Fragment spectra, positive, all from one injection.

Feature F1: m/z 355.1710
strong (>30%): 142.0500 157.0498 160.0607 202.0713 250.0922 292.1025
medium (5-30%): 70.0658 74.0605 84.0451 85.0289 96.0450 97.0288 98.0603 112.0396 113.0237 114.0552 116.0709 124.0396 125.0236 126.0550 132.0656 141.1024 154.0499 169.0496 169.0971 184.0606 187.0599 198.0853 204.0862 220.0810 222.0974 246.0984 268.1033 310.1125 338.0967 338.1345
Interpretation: Low-mass fragments fit 160.0607 C6H10NO4+, 157.0498 C7H9O4+, 154.0499 C7H8NO3+, 142.0500 C6H8NO3+, 141.1024 C7H13N2O+, 132.0656 C5H10NO3+, 126.0550 C6H8NO2+, 125.0236 C6H5O3+, 124.0396 C6H6NO2+, 116.0709 C5H10NO2+, 114.0552 C5H8NO2+, 113.0237 C5H5O3+, 112.0396 C5H6NO2+, 98.0603 C5H8NO+, 97.0288 C5H5O2+, 96.0450 C5H6NO+, 85.0289 C4H5O2+, 84.0451 C4H6NO+, 74.0605 C3H8NO+, 70.0658 C4H8N+. Formula: undetermined. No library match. Retention 302 s.

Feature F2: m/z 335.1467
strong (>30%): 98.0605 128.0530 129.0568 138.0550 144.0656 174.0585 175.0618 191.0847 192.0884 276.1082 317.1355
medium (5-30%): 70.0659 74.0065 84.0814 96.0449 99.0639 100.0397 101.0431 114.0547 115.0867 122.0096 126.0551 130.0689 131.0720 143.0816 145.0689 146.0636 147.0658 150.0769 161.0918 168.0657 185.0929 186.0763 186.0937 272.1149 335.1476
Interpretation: Low-mass fragments fit 168.0657 C8H10NO3+, 150.0769 C5H12NO4+, 147.0658 C6H11O4+, 144.0656 C6H10NO3+, 143.0816 C6H11N2O2+, 138.0550 C7H8NO2+, 126.0551 C6H8NO2+, 115.0867 C5H11N2O+, 100.0397 C4H6NO2+, 98.0605 C5H8NO+, 96.0449 C5H6NO+, 84.0814 C5H10N+. Formula: undetermined. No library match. Retention 333 s.

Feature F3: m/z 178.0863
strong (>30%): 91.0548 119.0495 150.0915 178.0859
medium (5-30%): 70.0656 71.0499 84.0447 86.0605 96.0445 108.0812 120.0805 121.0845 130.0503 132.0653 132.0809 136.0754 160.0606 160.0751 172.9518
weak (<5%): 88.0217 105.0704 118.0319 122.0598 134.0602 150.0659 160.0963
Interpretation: Ion C10H12NO2+, likely [M+H]+ of C10H11NO2; structure open. Retention 334 s.
Structure candidates, most likely first: N-Acetyldopamine, CC(=O)NCCc1ccc(O)c(O)c1 as [M+H-H2O]+, p=14%; CN1CC23CC1C=CC2=CC(=O)O3 as [M+H]+, p=7%; 1-methyl-3-[(1Z)-3-methylbuta-1,3-dienyl]pyrrole-2,5-dione, C=C(C)C=CC1=CC(=O)N(C)C1=O as [M+H]+, p=5%; something else, p=74%
Peak formulas, by exact mass: m/z 178.0859 C10H12NO2+ (precursor); m/z 150.0915 C9H12NO+ loss of CO; m/z 136.0754 C8H10NO+ loss of C2H2O; m/z 134.0602 C8H8NO+ loss of C2H4O; m/z 132.0809 C9H10N+ loss of CH2O2; m/z 122.0598 C7H8NO+ loss of C3H4O; m/z 120.0805 C8H10N+ loss of C2H2O2; m/z 119.0495 C8H7O+ loss of C2H5NO; m/z 108.0812 C7H10N+ loss of C3H2O2; m/z 105.0704 C8H9+ loss of C2H3NO2; m/z 96.0445 C5H6NO+ loss of C5H6O; m/z 91.0548 C7H7+ loss of C3H5NO2; m/z 86.0605 C4H8NO+ loss of C6H4O; m/z 84.0447 C4H6NO+ loss of C6H6O; m/z 71.0499 C4H7O+; m/z 70.0656 C4H8N+

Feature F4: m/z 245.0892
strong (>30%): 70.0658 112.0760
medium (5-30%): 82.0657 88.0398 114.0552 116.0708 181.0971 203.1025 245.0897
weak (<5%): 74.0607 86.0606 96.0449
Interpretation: Likely Glycyl-phenylalanine, NCC(=O)NC(Cc1ccccc1)C(=O)O or a close isomer (C11H14N2O3, [M+Na]+). Likely class: Carboxylic acids and derivatives. Another ion of the same compound would help confirm this. Retention 342 s.
Peak formulas, by exact mass: m/z 245.0897 C11H14N2NaO3+ (precursor); m/z 181.0971 C9H13N2O2+ loss of C2HNaO; m/z 116.0708 C5H10NO2+; m/z 114.0552 C5H8NO2+; m/z 112.0760 C6H10NO+; m/z 88.0398 C3H6NO2+; m/z 86.0606 C4H8NO+; m/z 82.0657 C5H8N+; m/z 74.0607 C3H8NO+; m/z 70.0658 C4H8N+

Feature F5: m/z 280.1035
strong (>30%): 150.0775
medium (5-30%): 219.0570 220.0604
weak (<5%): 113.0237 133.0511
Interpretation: Tentative formulas, best first: C11H14N5O4+ (score 0.66, explains 80%). If right, neutral C11H13N5O4, [M+H]+. Under C11H14N5O4+: fragments: 150.0775 C6H8N5+, 133.0511 C6H5N4+. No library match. Retention 344 s.

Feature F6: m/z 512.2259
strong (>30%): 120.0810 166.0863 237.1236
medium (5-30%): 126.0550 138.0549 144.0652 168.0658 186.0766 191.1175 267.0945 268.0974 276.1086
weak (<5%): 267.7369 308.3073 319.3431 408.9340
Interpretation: Low-mass fragments fit 168.0658 C8H10NO3+, 138.0549 C7H8NO2+, 126.0550 C6H8NO2+, 120.0810 C8H10N+. Formula: undetermined. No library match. Retention 359 s.

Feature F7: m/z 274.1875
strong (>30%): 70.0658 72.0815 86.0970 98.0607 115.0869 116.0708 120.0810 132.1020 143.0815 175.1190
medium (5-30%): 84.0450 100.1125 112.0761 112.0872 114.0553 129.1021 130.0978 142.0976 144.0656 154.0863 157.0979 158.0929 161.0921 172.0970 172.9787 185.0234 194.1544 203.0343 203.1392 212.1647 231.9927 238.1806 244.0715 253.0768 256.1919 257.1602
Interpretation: Ion C11H24N5O3+, likely [M+H]+ of C11H23N5O3; structure open. Likely class: Carboxylic acids and derivatives. Retention 373 s.
Structure candidates for C11H23N5O3 [M+H]+, most likely first: Valylarginine, CC(C)C(N)C(=O)NC(CCCNC(=N)N)C(=O)O, p=32%; something else, p=68%
Peak formulas, by exact mass: m/z 203.1392 C9H19N2O3+ loss of C2H5N3; m/z 175.1190 C6H15N4O2+ loss of C5H9NO; m/z 172.0970 C8H14NO3+; m/z 161.0921 C6H13N2O3+; m/z 158.0929 C6H12N3O2+; m/z 157.0979 C7H13N2O2+; m/z 154.0863 C8H12NO2+; m/z 144.0656 C6H10NO3+; m/z 143.0815 C6H11N2O2+; m/z 142.0976 C6H12N3O+; m/z 132.1020 C6H14NO2+; m/z 130.0978 C5H12N3O+; m/z 129.1021 C6H13N2O+; m/z 120.0810 C8H10N+; m/z 116.0708 C5H10NO2+; m/z 115.0869 C5H11N2O+; m/z 114.0553 C5H8NO2+; m/z 112.0872 C5H10N3+; m/z 112.0761 C6H10NO+; m/z 100.1125 C6H14N+; m/z 98.0607 C5H8NO+; m/z 86.0970 C5H12N+; m/z 84.0450 C4H6NO+; m/z 72.0815 C4H10N+; m/z 70.0658 C4H8N+

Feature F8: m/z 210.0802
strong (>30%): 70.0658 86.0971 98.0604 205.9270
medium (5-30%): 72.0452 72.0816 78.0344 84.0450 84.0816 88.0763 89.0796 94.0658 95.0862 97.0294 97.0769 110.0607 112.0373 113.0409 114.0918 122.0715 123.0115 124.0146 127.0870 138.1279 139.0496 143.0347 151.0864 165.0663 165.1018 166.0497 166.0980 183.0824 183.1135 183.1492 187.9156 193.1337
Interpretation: Tentatively 3[N-Morpholino]propane sulfonic acid, O=S(=O)(O)CCCN1CCOCC1 (C7H15NO4S, [M+H]+). This spectrum alone may not be enough to confirm it. Retention 376 s.
Structure candidates for C7H15NO4S [M+H]+, most likely first: 3[N-Morpholino]propane sulfonic acid, O=S(=O)(O)CCCN1CCOCC1, p=65%; something else, p=35%
Peak formulas, by exact mass: m/z 123.0115 C3H7O3S+ loss of C4H9NO; m/z 114.0918 C6H12NO+ loss of CH4O3S; m/z 110.0607 C6H8NO+; m/z 98.0604 C5H8NO+; m/z 97.0294 C5H5O2+; m/z 95.0862 C7H11+; m/z 94.0658 C6H8N+; m/z 88.0763 C4H10NO+; m/z 86.0971 C5H12N+; m/z 84.0816 C5H10N+; m/z 84.0450 C4H6NO+; m/z 78.0344 C5H4N+; m/z 72.0816 C4H10N+; m/z 72.0452 C3H6NO+; m/z 70.0658 C4H8N+

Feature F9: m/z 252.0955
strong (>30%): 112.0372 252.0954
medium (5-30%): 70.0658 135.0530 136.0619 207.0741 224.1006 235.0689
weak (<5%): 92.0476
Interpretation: Tentative composition C9H15N3NaO4+. Another ion of the same compound would help confirm this. Retention 379 s.
Peak formulas, by exact mass: m/z 252.0954 C9H15N3NaO4+ (precursor); m/z 235.0689 C9H12N2NaO4+ loss of NH3; m/z 224.1006 C8H15N3NaO3+ loss of CO; m/z 207.0741 C8H12N2NaO3+ loss of CH3NO; m/z 135.0530 C5H8N2NaO+; m/z 112.0372 C3H7NNaO2+; m/z 70.0658 C4H8N+

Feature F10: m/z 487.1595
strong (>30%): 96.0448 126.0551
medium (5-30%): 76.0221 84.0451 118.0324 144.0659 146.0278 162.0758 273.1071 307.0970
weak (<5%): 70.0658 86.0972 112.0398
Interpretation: [M+H]+ of C17H30N2O12S; a weak lead is Mycothiol, CC(=O)NC(CS)C(=O)NC1C(OC2C(O)C(O)C(O)C(O)C2O)OC(CO)C(O)C1O or something close to it. Likely class: Organooxygen compounds. Retention 403 s.
Structure candidates for C17H30N2O12S [M+H]+, most likely first: Mycothiol, CC(=O)NC(CS)C(=O)NC1C(OC2C(O)C(O)C(O)C(O)C2O)OC(CO)C(O)C1O, p=29%; something else, p=71%
Peak formulas, by exact mass: m/z 307.0970 C11H19N2O6S+; m/z 273.1071 C15H17N2OS+; m/z 162.0758 C6H12NO4+; m/z 146.0278 C5H8NO2S+; m/z 144.0659 C6H10NO3+; m/z 126.0551 C6H8NO2+; m/z 118.0324 C4H8NOS+; m/z 96.0448 C5H6NO+; m/z 86.0972 C5H12N+; m/z 84.0451 C4H6NO+; m/z 76.0221 C2H6NS+; m/z 70.0658 C4H8N+

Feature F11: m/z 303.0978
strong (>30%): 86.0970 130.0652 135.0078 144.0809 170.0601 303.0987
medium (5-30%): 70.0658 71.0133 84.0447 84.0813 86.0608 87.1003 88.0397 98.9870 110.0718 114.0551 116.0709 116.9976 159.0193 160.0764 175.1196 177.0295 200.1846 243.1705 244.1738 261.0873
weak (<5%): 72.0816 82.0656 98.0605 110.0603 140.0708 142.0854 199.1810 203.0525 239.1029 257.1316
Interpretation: Tentative composition C15H15N2O5+. Another ion of the same compound would help confirm this. Retention 421 s.
Peak formulas, by exact mass: m/z 303.0987 C15H15N2O5+ (precursor); m/z 261.0873 C13H13N2O4+ loss of C2H2O; m/z 177.0295 C8H5N2O3+; m/z 170.0601 C11H8NO+; m/z 160.0764 C10H10NO+; m/z 144.0809 C10H10N+; m/z 140.0708 C7H10NO2+; m/z 130.0652 C9H8N+; m/z 116.0709 C5H10NO2+; m/z 114.0551 C5H8NO2+; m/z 110.0603 C6H8NO+; m/z 98.0605 C5H8NO+; m/z 88.0397 C3H6NO2+; m/z 86.0608 C4H8NO+; m/z 84.0813 C5H10N+; m/z 84.0447 C4H6NO+; m/z 82.0656 C5H8N+; m/z 71.0133 C3H3O2+; m/z 70.0658 C4H8N+

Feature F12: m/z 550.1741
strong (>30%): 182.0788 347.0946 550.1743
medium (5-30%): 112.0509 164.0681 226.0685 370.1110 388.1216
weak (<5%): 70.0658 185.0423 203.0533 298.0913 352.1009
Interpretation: Ion C20H33NNaO15+, likely [M+Na]+ of C20H33NO15; structure open. Retention 428 s.
Peak formulas, by exact mass: m/z 550.1743 C20H33NNaO15+ (precursor); m/z 388.1216 C14H23NNaO10+; m/z 370.1110 C14H21NNaO9+; m/z 352.1009 C14H19NNaO8+; m/z 347.0946 C12H20NaO10+; m/z 226.0685 C8H13NNaO5+; m/z 203.0533 C6H12NaO6+; m/z 185.0423 C6H10NaO5+; m/z 182.0788 C7H13NNaO3+; m/z 164.0681 C7H11NNaO2+

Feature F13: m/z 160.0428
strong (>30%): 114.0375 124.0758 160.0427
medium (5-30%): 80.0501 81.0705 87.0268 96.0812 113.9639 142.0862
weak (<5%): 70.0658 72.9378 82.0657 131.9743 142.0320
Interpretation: Tentative composition C6H10NO2S+. Retention 429 s.
Peak formulas, by exact mass: m/z 160.0427 C6H10NO2S+ (precursor); m/z 114.0375 C5H8NS+ loss of CH2O2; m/z 96.0812 C6H10N+ loss of O2S; m/z 87.0268 C4H7S+ loss of C2H3NO2; m/z 82.0657 C5H8N+ loss of CH2O2S; m/z 81.0705 C6H9+ loss of HNO2S; m/z 80.0501 C5H6N+ loss of CH4O2S

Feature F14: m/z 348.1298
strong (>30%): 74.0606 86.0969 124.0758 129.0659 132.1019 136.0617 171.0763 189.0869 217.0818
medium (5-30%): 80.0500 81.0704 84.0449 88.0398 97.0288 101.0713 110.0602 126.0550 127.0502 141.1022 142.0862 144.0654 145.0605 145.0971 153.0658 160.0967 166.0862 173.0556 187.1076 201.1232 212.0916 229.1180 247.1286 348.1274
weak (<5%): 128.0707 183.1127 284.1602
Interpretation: Low-mass fragments fit 173.0556 C6H9N2O4+, 171.0763 C7H11N2O3+, 160.0967 C7H14NO3+, 153.0658 C7H9N2O2+, 145.0971 C6H13N2O2+, 144.0654 C6H10NO3+, 142.0862 C7H12NO2+, 141.1022 C7H13N2O+, 136.0617 C5H6N5+, 132.1019 C6H14NO2+, 129.0659 C5H9N2O2+, 127.0502 C5H7N2O2+, 126.0550 C6H8NO2+, 124.0758 C7H10NO+, 110.0602 C6H8NO+, 101.0713 C4H9N2O+, 97.0288 C5H5O2+, 88.0398 C3H6NO2+, 86.0969 C5H12N+, 84.0449 C4H6NO+, 81.0704 C6H9+, 80.0500 C5H6N+, 74.0606 C3H8NO+. Tentative formulas, best first: C15H18N5O5+ (score 0.48, explains 96%). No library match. Retention 430 s.

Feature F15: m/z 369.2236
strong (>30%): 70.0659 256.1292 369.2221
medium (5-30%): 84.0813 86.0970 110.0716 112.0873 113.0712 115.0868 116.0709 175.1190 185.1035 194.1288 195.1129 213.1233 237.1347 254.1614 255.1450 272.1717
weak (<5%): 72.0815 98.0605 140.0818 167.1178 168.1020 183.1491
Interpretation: Low-mass fragments fit 116.0709 C5H10NO2+, 115.0868 C5H11N2O+, 113.0712 C5H9N2O+, 112.0873 C5H10N3+, 110.0716 C5H8N3+, 86.0970 C5H12N+, 84.0813 C5H10N+. Formula: undetermined. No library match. Retention 437 s.

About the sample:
Source: Streptomyces clavuligerus
Mass spectrometer: Q Exactive
This injection: extract: methanol; genotype: nocE overexpression
Study: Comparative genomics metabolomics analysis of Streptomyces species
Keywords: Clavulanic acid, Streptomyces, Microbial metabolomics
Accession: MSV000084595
